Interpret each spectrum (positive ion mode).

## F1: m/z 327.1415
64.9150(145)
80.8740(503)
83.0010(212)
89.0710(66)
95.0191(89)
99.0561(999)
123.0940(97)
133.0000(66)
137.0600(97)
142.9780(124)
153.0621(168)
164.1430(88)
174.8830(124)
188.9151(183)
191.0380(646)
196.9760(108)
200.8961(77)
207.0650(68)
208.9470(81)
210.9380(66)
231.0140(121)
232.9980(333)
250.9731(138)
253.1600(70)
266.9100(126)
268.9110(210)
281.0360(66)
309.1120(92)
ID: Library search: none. No confident formula. Retention 8.3 min.

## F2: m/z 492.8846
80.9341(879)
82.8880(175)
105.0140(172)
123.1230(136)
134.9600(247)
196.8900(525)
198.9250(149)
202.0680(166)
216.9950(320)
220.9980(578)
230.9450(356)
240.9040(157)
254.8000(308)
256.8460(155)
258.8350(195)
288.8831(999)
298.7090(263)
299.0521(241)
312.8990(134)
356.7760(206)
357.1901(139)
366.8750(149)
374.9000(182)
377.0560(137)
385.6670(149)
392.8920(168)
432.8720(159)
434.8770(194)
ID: Reads as inorganic or metal-containing ion. Retention 8.3 min.

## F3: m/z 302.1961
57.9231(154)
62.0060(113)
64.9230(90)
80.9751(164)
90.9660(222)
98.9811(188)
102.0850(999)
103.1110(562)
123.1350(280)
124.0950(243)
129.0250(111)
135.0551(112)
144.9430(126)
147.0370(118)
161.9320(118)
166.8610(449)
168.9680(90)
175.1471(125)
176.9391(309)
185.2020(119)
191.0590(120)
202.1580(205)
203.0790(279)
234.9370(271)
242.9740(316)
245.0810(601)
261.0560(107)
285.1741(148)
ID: Best ion formula, uncertain: C15H28NO5+. Some main peaks are unassigned, so the spectrum may be mixed. Retention 8.3 min.

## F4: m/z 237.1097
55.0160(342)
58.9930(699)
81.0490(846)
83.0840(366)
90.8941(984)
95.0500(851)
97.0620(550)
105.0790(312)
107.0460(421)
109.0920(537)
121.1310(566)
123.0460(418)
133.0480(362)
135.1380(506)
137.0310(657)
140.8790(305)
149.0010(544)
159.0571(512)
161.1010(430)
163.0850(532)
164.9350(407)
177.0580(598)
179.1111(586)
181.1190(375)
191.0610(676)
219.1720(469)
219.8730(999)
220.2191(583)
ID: Best ion formula, uncertain: C11H18NaO4+. The call may need more than this one scan. Some main peaks are unassigned, so the spectrum may be mixed. Retention 8.3 min.

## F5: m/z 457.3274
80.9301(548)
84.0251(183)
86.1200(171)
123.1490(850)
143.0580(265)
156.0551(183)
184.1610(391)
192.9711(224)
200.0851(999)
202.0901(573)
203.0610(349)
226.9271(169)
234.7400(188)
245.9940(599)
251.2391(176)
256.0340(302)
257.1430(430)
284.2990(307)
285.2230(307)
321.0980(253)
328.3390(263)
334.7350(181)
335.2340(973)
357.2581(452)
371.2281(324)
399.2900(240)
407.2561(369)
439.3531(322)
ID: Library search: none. No confident formula. Retention 8.3 min.

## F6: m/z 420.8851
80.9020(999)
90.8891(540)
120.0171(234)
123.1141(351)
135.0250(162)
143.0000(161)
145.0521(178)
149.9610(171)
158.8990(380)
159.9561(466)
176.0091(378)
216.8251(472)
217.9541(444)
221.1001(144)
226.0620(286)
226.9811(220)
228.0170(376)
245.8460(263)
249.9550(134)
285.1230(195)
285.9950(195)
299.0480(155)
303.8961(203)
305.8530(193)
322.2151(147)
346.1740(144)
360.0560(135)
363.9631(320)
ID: Reads as inorganic or metal-containing ion. A better scan would help confirm this. Retention 8.4 min.

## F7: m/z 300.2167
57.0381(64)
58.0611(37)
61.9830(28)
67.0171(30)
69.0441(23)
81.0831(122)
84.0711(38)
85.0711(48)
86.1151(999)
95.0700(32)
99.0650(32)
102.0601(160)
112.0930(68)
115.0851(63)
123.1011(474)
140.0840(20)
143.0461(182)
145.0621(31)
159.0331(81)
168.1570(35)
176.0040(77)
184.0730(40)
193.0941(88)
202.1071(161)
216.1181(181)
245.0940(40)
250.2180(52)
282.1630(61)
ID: Composition C16H30NO4+; not identified further. A better scan would help confirm this. Some main peaks are unassigned, so the spectrum may be mixed. Retention 8.4 min.

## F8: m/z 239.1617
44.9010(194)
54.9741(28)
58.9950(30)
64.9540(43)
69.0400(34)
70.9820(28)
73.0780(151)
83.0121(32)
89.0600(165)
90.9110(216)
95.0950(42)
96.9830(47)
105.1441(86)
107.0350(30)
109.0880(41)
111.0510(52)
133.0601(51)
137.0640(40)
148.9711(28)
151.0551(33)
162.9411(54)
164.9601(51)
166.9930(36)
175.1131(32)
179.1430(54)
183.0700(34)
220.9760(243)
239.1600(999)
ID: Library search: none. No confident formula. Retention 8.4 min.

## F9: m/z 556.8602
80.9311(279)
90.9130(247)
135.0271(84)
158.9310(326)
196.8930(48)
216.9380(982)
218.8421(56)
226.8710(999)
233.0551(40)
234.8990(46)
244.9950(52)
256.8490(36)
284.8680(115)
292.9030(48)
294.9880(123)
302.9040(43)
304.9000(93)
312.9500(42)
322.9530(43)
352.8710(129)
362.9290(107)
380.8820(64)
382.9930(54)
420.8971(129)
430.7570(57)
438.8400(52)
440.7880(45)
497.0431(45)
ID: Reads as inorganic or metal-containing ion. Retention 8.4 min.

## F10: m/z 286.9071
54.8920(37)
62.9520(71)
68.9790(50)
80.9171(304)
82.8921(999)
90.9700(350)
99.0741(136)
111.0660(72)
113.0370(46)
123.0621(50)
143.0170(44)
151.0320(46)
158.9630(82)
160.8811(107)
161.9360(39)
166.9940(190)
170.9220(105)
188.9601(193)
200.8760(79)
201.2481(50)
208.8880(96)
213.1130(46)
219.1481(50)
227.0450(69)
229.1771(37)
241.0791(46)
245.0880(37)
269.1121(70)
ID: Reads as inorganic or metal-containing ion. A better scan would help confirm this. Retention 8.4 min.

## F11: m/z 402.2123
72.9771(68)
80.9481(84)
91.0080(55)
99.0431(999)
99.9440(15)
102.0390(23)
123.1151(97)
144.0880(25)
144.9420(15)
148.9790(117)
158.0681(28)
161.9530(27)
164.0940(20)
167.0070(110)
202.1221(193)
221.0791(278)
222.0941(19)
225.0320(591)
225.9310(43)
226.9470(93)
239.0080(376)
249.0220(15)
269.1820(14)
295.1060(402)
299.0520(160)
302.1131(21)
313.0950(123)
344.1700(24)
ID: Best ion formula, uncertain: C19H32NO8+. Retention 8.4 min.

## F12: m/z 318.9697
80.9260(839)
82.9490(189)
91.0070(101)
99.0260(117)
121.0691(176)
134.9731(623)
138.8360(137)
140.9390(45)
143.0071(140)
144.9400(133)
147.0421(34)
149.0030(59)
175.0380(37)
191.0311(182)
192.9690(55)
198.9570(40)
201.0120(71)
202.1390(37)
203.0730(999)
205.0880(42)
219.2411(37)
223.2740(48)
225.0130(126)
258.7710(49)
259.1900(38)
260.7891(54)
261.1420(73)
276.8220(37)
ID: Reads as inorganic or metal-containing ion. A better scan would help confirm this. Retention 8.4 min.

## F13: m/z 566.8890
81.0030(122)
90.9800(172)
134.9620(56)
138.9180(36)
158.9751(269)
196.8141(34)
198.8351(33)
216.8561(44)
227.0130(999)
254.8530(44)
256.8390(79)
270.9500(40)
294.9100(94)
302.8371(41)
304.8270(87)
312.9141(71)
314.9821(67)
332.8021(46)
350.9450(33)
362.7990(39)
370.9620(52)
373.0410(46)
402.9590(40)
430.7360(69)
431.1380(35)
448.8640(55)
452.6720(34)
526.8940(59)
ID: Reads as inorganic or metal-containing ion. Retention 8.4 min.

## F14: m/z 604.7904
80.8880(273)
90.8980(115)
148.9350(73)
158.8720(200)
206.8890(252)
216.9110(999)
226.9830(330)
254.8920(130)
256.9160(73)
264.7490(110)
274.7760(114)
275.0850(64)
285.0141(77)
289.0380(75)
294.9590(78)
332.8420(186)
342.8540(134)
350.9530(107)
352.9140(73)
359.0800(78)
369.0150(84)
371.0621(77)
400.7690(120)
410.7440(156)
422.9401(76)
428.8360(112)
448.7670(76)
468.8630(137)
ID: Reads as inorganic or metal-containing ion. Retention 8.4 min.

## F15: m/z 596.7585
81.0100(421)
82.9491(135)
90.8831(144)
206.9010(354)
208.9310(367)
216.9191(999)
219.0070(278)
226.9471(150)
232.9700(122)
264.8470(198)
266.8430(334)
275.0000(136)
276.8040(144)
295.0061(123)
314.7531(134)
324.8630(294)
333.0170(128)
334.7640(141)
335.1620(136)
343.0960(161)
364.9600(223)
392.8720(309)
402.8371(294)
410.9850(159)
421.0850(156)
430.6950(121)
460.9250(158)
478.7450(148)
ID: Reads as inorganic or metal-containing ion. Retention 8.4 min.

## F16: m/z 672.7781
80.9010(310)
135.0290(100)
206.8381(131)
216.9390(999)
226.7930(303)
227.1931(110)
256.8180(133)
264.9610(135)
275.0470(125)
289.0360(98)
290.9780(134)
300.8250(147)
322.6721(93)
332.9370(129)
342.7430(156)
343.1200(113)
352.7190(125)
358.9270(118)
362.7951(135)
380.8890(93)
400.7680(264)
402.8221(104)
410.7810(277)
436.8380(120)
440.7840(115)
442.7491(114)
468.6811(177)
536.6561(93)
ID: Reads as inorganic or metal-containing ion. Retention 8.4 min.

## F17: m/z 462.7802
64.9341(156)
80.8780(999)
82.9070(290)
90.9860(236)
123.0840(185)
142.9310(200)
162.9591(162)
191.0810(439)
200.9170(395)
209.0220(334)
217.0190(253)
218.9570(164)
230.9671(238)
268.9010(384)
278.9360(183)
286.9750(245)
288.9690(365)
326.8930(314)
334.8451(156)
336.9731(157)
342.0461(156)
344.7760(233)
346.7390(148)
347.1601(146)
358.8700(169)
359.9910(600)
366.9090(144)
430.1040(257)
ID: Reads as inorganic or metal-containing ion. Retention 8.4 min.

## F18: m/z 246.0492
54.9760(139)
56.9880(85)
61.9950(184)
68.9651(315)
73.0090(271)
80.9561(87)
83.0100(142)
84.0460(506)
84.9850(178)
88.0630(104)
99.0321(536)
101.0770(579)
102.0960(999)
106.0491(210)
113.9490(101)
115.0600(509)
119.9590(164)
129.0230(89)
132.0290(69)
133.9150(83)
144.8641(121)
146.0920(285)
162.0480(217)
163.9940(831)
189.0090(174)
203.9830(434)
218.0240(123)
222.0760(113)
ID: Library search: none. No confident formula. Retention 8.4 min.

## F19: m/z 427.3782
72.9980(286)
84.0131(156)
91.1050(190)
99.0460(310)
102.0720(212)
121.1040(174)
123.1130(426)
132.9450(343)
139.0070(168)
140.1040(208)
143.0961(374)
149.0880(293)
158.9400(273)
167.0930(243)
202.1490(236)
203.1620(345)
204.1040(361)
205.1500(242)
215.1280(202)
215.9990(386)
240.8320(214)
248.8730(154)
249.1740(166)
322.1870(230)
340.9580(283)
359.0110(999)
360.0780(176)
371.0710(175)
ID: Composition C26H51O4+; not identified further. A better scan would help confirm this. Some main peaks are unassigned, so the spectrum may be mixed. Retention 8.4 min.

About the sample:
Organism or sample type: Homo sapiens
Acquired on: Orbitrap Eclipse
Method: MS/MS in quadrupole linear ion trap
Material: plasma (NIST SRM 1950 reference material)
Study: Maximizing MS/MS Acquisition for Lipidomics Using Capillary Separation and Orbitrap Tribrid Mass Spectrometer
